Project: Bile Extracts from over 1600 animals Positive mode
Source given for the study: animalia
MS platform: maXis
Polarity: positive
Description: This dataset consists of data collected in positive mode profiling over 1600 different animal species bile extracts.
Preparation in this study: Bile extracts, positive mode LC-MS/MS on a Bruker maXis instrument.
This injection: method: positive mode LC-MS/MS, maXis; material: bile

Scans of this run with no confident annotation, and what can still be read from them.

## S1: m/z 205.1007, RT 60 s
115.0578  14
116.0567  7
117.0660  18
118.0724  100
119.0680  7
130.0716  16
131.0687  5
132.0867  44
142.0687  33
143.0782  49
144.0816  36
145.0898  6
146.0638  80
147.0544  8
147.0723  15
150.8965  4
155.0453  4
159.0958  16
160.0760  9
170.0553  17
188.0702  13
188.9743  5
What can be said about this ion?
Precursor loses CH2O2 to 159.0958.

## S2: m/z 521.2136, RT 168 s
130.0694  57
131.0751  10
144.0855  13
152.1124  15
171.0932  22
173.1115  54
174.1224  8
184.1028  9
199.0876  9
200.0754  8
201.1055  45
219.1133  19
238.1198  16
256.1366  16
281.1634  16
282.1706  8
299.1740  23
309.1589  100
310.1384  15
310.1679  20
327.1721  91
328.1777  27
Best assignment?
Small ions: 174.1224 C7H16N3O2+.

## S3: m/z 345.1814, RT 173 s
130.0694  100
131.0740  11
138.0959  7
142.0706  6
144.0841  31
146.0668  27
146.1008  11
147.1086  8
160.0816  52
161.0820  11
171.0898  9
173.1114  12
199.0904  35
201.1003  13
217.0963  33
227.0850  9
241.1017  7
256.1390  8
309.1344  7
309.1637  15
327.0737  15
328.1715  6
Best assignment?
Fragments: 227.0850 C18H11+, 217.0963 C12H13N2O2+. Best ion formula, uncertain: C19H25N2O4+. Some main peaks are unassigned, so the spectrum may be mixed.

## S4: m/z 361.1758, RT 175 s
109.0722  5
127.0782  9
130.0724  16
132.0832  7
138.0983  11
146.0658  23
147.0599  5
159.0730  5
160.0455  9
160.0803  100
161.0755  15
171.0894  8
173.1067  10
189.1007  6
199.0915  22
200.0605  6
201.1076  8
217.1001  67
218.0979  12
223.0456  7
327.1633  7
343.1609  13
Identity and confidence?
Main product ions: 217.1001 C17H13+, 189.1007 C11H13N2O+, 173.1067 C11H13N2+. Best ion formula, uncertain: C19H25N2O5+. Some main peaks are unassigned, so the spectrum may be mixed.

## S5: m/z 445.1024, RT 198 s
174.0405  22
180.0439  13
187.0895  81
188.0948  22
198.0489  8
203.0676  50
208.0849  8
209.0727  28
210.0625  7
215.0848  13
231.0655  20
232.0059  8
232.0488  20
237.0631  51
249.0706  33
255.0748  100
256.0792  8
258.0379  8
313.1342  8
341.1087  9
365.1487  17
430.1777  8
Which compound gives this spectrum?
Tentative formulas, best first: C16H21N4O9S+, score 0.12.

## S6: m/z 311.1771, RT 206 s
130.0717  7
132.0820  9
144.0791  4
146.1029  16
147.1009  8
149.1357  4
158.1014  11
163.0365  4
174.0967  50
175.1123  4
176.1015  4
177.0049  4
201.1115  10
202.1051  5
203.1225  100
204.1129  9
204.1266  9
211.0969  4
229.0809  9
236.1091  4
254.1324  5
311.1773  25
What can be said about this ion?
Composition C19H23N2O2+; not identified further. This scan alone may not settle the call. Some main peaks are unassigned, so the spectrum may be mixed.

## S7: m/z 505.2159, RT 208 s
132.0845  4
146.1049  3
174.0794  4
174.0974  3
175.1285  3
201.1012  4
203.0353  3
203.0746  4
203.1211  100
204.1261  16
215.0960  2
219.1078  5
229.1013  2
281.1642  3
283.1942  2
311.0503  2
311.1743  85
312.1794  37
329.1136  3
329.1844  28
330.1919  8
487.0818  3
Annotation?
Precursor loses C6H8O6 to 329.1844. Assigned ions: 330.1919 C16H28NO6+, 329.1844 C19H25N2O3+, 311.1743 C19H23N2O2+. Best ion formula, uncertain: C25H33N2O9+. Confidence 0.70.

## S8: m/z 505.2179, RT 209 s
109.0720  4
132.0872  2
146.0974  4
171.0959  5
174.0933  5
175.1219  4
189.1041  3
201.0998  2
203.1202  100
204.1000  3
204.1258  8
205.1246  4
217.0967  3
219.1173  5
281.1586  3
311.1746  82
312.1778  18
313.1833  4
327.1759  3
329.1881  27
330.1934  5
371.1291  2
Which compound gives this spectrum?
Precursor loses C6H8O6 to 329.1881. Best ion formula, uncertain: C25H33N2O9+.
